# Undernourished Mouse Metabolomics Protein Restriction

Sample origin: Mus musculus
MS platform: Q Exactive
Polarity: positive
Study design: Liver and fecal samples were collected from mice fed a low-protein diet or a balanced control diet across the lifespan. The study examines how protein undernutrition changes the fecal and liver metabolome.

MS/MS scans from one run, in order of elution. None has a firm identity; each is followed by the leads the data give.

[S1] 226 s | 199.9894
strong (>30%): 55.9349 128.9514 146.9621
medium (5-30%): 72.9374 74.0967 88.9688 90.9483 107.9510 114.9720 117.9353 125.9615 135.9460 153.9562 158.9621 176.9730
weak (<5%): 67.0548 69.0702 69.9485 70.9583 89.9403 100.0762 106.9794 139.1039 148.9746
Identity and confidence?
Likely inorganic or metal-containing ion. Confidence 0.80.

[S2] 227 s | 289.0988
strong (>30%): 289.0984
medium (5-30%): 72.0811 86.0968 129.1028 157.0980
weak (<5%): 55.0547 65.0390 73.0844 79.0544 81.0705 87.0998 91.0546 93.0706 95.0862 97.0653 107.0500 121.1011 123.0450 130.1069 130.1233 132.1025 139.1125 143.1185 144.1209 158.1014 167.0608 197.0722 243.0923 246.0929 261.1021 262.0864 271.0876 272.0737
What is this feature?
Best ion formula, uncertain: C18H13N2O2+.

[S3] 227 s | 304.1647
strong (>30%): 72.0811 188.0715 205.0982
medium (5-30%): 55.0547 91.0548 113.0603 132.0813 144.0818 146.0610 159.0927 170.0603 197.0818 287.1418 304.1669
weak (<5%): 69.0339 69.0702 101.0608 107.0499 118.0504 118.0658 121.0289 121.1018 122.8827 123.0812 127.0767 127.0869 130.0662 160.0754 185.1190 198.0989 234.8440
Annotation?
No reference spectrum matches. Candidate ion formulas, none certain: C14H23N3NaO3+ 0.17. Small ions: 159.0927 C10H11N2+, 144.0818 C10H10N+, 132.0813 C9H10N+, 113.0603 C6H9O2+, 91.0548 C7H7+, 72.0811 C4H10N+, 55.0547 C4H7+.

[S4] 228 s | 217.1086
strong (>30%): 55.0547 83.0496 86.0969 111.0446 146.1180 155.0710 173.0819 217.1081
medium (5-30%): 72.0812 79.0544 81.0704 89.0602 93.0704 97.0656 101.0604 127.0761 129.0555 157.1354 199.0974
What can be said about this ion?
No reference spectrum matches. No confident formula. Mass differences fit H2O to 199.0974, C6H10O5 to 55.0547. Small ions: 155.0710 C8H11O3+, 129.0555 C6H9O3+, 127.0761 C7H11O2+, 101.0604 C5H9O2+, 97.0656 C6H9O+, 93.0704 C7H9+, 89.0602 C4H9O2+, 86.0969 C5H12N+, 83.0496 C5H7O+, 81.0704 C6H9+, 79.0544 C6H7+, 72.0812 C4H10N+, 55.0547 C4H7+.

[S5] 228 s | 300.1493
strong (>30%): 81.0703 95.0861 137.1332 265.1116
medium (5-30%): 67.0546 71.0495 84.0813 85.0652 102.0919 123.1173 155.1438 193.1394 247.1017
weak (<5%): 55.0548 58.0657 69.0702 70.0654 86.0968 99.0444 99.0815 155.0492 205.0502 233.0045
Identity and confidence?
Best ion formula, uncertain: C11H26NO6S+. A better scan would help confirm this. Confidence 0.72.
Peaks:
  m/z 265.1116 C11H21O5S+ loss of H2O + NH3
  m/z 247.1017 C11H19O4S+ loss of 2 H2O + NH3
  m/z 155.1438 C10H19O+
  m/z 137.1332 C10H17+
  m/z 123.1173 C9H15+
  m/z 99.0444 C5H7O2+
  m/z 95.0861 C7H11+
  m/z 85.0652 C5H9O+
  m/z 81.0703 C6H9+
  m/z 71.0495 C4H7O+
  m/z 67.0546 C5H7+
  m/z 55.0548 C4H7+

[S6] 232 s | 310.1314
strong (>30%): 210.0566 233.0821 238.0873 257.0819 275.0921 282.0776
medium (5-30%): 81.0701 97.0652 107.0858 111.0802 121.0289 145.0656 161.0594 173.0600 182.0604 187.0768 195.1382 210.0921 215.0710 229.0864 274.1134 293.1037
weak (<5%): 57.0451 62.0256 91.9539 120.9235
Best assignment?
Reads as calcium adduct ion (CaC12H25NO4Na+). Confidence 0.57.

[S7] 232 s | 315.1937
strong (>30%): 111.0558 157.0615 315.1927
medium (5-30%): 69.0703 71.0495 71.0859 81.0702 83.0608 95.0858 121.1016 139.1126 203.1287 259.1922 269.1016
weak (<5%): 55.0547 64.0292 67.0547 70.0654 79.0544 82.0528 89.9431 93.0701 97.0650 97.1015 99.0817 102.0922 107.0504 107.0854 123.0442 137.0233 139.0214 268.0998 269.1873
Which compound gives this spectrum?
Best ion formula, uncertain: C15H27N2O5+. Another ion of the same compound would help confirm this. Confidence 0.62.
Peaks:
  m/z 315.1927 precursor
  m/z 259.1922 C14H27O4+ loss of CN2O
  m/z 203.1287 C10H19O4+
  m/z 157.0615 C6H9N2O3+
  m/z 139.1126 C9H15O+
  m/z 137.0233 C7H5O3+
  m/z 121.1016 C9H13+
  m/z 111.0558 C5H7N2O+
  m/z 107.0504 C7H7O+
  m/z 95.0858 C7H11+
  m/z 83.0608 C4H7N2+
  m/z 81.0702 C6H9+
  m/z 79.0544 C6H7+
  m/z 71.0859 C5H11+
  m/z 71.0495 C4H7O+
  m/z 69.0703 C5H9+
  m/z 67.0547 C5H7+

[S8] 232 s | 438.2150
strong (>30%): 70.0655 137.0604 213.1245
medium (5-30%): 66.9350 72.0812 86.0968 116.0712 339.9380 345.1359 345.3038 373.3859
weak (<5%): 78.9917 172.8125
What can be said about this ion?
C21H29N5NaO4+; most likely C21H29N5O4 as [M+Na]+. No structure assigned. Another ion of the same compound would help confirm this. Confidence 0.78.
Peaks:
  m/z 213.1245 C10H17N2O3+
  m/z 137.0604 C8H9O2+
  m/z 116.0712 C5H10NO2+
  m/z 86.0968 C5H12N+
  m/z 72.0812 C4H10N+
  m/z 70.0655 C4H8N+

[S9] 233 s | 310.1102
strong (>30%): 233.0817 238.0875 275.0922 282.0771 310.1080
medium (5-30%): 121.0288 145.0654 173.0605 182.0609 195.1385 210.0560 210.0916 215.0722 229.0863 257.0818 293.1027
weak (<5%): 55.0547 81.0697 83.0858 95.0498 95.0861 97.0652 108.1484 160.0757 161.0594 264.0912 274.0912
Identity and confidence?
Reads as calcium adduct ion (CaC12H20N3O4+). Confidence 0.52.

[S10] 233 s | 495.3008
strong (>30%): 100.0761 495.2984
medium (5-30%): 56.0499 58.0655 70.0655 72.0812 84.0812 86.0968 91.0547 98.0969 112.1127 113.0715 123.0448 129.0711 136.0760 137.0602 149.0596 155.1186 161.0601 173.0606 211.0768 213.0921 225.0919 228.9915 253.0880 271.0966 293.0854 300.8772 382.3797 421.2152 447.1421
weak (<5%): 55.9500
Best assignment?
C28H39N4O4+; most likely C28H38N4O4 as [M+H]+. No structure assigned. A better scan would help confirm this. Confidence 0.86.
Peaks:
  m/z 495.2984 precursor
  m/z 421.2152 C25H29N2O4+ loss of C3H10N2
  m/z 253.0880 C16H13O3+
  m/z 225.0919 C15H13O2+
  m/z 213.0921 C14H13O2+
  m/z 211.0768 C14H11O2+
  m/z 173.0606 C11H9O2+
  m/z 161.0601 C10H9O2+
  m/z 155.1186 C8H15N2O+
  m/z 149.0596 C9H9O2+
  m/z 137.0602 C8H9O2+
  m/z 136.0760 C8H10NO+
  m/z 129.0711 C10H9+
  m/z 123.0448 C7H7O2+
  m/z 113.0715 C5H9N2O+
  m/z 112.1127 C7H14N+
  m/z 100.0761 C5H10NO+
  m/z 98.0969 C6H12N+
  m/z 91.0547 C7H7+
  m/z 86.0968 C5H12N+
  m/z 84.0812 C5H10N+
  m/z 72.0812 C4H10N+
  m/z 70.0655 C4H8N+
  m/z 58.0655 C3H8N+
  m/z 56.0499 C3H6N+
Candidates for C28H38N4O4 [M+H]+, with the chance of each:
  O=C1CC2NCCCNCCCCN(CCCN1)C(=O)CCc1ccc(O)c(c1)Oc1ccc2cc1 (in silico) (10%)
  O=C1CC(c2ccc(O)cc2)NCCCNCCCCN(C(=O)C=Cc2ccc(O)cc2)CCCN1 (3%)
  something else (87%)

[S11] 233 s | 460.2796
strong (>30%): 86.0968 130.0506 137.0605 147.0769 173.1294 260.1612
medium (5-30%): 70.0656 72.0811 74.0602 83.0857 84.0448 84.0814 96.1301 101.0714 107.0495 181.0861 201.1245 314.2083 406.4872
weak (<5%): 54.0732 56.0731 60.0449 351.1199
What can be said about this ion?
C20H38N5O7+; most likely C20H37N5O7 as [M+H]+. No structure assigned. Confidence 0.81.
Peaks:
  m/z 314.2083 C15H28N3O4+
  m/z 260.1612 C11H22N3O4+
  m/z 201.1245 C9H17N2O3+
  m/z 181.0861 C10H13O3+
  m/z 173.1294 C8H17N2O2+
  m/z 147.0769 C5H11N2O3+
  m/z 137.0605 C8H9O2+
  m/z 130.0506 C5H8NO3+
  m/z 107.0495 C7H7O+
  m/z 101.0714 C4H9N2O+
  m/z 86.0968 C5H12N+
  m/z 84.0814 C5H10N+
  m/z 84.0448 C4H6NO+
  m/z 83.0857 C6H11+
  m/z 74.0602 C3H8NO+
  m/z 72.0811 C4H10N+
  m/z 70.0656 C4H8N+
  m/z 60.0449 C2H6NO+

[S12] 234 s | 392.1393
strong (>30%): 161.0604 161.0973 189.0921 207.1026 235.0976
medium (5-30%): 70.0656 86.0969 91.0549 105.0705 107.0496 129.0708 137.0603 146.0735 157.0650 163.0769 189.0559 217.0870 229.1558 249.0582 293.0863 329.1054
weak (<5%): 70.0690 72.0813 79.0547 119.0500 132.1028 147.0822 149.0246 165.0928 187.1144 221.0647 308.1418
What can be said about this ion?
Best ion formula, uncertain: C16H26NO8S+. Confidence 0.69.
Peaks:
  m/z 329.1054 C15H21O6S+ loss of CH5NO2
  m/z 293.0863 C15H17O4S+ loss of CH9NO4
  m/z 249.0582 C13H13O3S+
  m/z 235.0976 C13H15O4+
  m/z 217.0870 C13H13O3+
  m/z 207.1026 C12H15O3+
  m/z 189.0921 C12H13O2+
  m/z 189.0559 C11H9O3+
  m/z 163.0769 C10H11O2+
  m/z 161.0973 C11H13O+
  m/z 161.0604 C10H9O2+
  m/z 157.0650 C11H9O+
  m/z 137.0603 C8H9O2+
  m/z 129.0708 C10H9+
  m/z 119.0500 C8H7O+
  m/z 107.0496 C7H7O+
  m/z 105.0705 C8H9+
  m/z 91.0549 C7H7+
  m/z 79.0547 C6H7+

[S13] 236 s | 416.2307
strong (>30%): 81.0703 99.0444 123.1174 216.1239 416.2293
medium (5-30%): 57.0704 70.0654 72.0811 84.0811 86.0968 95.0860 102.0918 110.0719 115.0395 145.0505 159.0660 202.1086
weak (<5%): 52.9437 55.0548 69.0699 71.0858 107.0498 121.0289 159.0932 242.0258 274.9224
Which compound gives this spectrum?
C20H34NO8+; most likely C20H33NO8 as [M+H]+. No structure assigned. A better scan would help confirm this. Confidence 0.88.
Peaks:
  m/z 416.2293 precursor
  m/z 216.1239 C10H18NO4+
  m/z 202.1086 C9H16NO4+
  m/z 159.0660 C7H11O4+
  m/z 145.0505 C6H9O4+
  m/z 123.1174 C9H15+
  m/z 121.0289 C7H5O2+
  m/z 115.0395 C5H7O3+
  m/z 107.0498 C7H7O+
  m/z 102.0918 C5H12NO+
  m/z 99.0444 C5H7O2+
  m/z 95.0860 C7H11+
  m/z 86.0968 C5H12N+
  m/z 84.0811 C5H10N+
  m/z 81.0703 C6H9+
  m/z 72.0811 C4H10N+
  m/z 71.0858 C5H11+
  m/z 70.0654 C4H8N+
  m/z 69.0699 C5H9+
  m/z 57.0704 C4H9+
  m/z 55.0548 C4H7+

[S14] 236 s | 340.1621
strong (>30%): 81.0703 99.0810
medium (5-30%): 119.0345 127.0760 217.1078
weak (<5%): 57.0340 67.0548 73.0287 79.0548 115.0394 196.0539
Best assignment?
C13H26NO9+; most likely C13H22O9 as [M+NH4]+. No structure assigned. Confidence 0.84.
Peaks:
  m/z 217.1078 C10H17O5+
  m/z 127.0760 C7H11O2+
  m/z 119.0345 C4H7O4+
  m/z 99.0810 C6H11O+
  m/z 81.0703 C6H9+

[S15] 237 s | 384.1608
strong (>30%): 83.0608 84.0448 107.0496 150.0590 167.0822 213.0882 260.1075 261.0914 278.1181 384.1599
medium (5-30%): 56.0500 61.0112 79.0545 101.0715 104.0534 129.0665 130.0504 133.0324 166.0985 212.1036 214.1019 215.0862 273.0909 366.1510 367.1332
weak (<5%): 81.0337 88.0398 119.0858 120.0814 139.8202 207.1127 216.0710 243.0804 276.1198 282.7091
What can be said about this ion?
Best ion formula, uncertain: C17H26N3O5S+. Likely class: Carboxylic acids and derivatives. Confidence 0.69.
Peaks:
  m/z 384.1599 precursor
  m/z 367.1332 C17H23N2O5S+ loss of NH3
  m/z 366.1510 C17H24N3O4S+ loss of H2O
  m/z 278.1181 C10H20N3O4S+
  m/z 273.0909 C11H17N2O4S+
  m/z 261.0914 C10H17N2O4S+
  m/z 260.1075 C10H18N3O3S+
  m/z 216.0710 C9H14NO3S+
  m/z 215.0862 C9H15N2O2S+
  m/z 214.1019 C9H16N3OS+
  m/z 213.0882 C9H13N2O4+
  m/z 212.1036 C9H14N3O3+
  m/z 207.1127 C11H15N2O2+
  m/z 167.0822 C8H11N2O2+
  m/z 166.0985 C8H12N3O+
  m/z 150.0590 C5H12NO2S+
  m/z 133.0324 C5H9O2S+
  m/z 130.0504 C5H8NO3+
  m/z 129.0665 C5H9N2O2+
  m/z 120.0814 C8H10N+
  m/z 107.0496 C7H7O+
  m/z 104.0534 C4H10NS+
  m/z 101.0715 C4H9N2O+
  m/z 84.0448 C4H6NO+
  m/z 83.0608 C4H7N2+
  m/z 79.0545 C6H7+
  m/z 61.0112 C2H5S+
  m/z 56.0500 C3H6N+

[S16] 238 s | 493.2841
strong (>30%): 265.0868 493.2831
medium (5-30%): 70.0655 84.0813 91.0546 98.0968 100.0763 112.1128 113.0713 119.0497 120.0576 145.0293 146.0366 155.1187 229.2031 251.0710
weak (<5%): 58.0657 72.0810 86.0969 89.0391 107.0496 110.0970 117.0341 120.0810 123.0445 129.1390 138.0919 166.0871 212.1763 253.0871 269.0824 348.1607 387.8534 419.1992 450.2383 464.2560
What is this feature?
C28H37N4O4+; most likely C28H36N4O4 as [M+H]+. No structure assigned. Confidence 0.76.
Peaks:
  m/z 493.2831 precursor
  m/z 464.2560 C27H34N3O4+ loss of CH3N
  m/z 419.1992 C25H27N2O4+ loss of C3H10N2
  m/z 348.1607 C22H22NO3+
  m/z 265.0868 C17H13O3+
  m/z 253.0871 C16H13O3+
  m/z 251.0710 C16H11O3+
  m/z 229.2031 C11H25N4O+
  m/z 212.1763 C11H22N3O+
  m/z 166.0871 C9H12NO2+
  m/z 155.1187 C8H15N2O+
  m/z 146.0366 C9H6O2+•
  m/z 145.0293 C9H5O2+
  m/z 138.0919 C8H12NO+
  m/z 129.1390 C7H17N2+
  m/z 123.0445 C7H7O2+
  m/z 120.0810 C8H10N+
  m/z 120.0576 C8H8O+•
  m/z 119.0497 C8H7O+
  m/z 117.0341 C8H5O+
  m/z 113.0713 C5H9N2O+
  m/z 112.1128 C7H14N+
  m/z 110.0970 C7H12N+
  m/z 107.0496 C7H7O+
  m/z 100.0763 C5H10NO+
  m/z 98.0968 C6H12N+
  m/z 91.0546 C7H7+
  m/z 89.0391 C7H5+
  m/z 86.0969 C5H12N+
  m/z 84.0813 C5H10N+
  m/z 72.0810 C4H10N+
  m/z 70.0655 C4H8N+
  m/z 58.0657 C3H8N+
Candidates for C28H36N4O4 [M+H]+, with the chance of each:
  O=C1C2c3cc(ccc3OC2c2ccc(O)cc2)C2CC(O)=NCCCN1CCCCNCCCN2 (24%)
  O=C1CC2NCCCNCCCCN(CCCN1)C(=O)C=Cc1ccc(O)c(c1)Oc1ccc2cc1 (20%)
  O=C1CC2NCCCNCCCCN(CCCN1)C(=O)C1c3c(cccc32)OC1c1ccc(O)cc1 (6%)
  O=C1CC2NCCCCNCCCN(CCCN1)C(=O)C1c3cc2ccc3OC1c1ccc(O)cc1 (3%)
  something else (47%)
